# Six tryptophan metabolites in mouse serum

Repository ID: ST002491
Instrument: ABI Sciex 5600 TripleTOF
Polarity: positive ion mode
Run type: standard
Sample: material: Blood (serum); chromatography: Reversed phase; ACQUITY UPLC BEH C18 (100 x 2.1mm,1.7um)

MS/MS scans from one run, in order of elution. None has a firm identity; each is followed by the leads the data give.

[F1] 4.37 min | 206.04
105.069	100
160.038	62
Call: Likely inorganic or metal-containing ion. This scan alone may not settle the call. Estimated probability 0.78.

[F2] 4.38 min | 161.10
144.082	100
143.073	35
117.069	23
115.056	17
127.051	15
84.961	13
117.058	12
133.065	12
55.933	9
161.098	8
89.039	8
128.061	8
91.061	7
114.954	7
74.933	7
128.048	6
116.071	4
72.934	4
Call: Likely inorganic or metal-containing ion. This scan alone may not settle the call. Estimated probability 0.78. The spectrum may be mixed.

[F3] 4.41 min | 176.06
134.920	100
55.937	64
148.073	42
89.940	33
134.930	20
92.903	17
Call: Likely inorganic or metal-containing ion. This scan alone may not settle the call. Estimated probability 0.78.

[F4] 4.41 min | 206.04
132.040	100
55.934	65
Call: Likely inorganic or metal-containing ion. This scan alone may not settle the call. Estimated probability 0.78.

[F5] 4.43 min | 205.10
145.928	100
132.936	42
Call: Likely inorganic or metal-containing ion. This scan alone may not settle the call. Estimated probability 0.78.

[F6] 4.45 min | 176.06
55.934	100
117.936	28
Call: Likely inorganic or metal-containing ion. This scan alone may not settle the call. Estimated probability 0.78.

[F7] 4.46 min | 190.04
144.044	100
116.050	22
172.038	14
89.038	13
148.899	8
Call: Likely inorganic or metal-containing ion. This scan alone may not settle the call. Estimated probability 0.78.

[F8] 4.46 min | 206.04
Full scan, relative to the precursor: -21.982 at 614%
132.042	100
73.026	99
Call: Likely inorganic or metal-containing ion. This scan alone may not settle the call. Estimated probability 0.78.
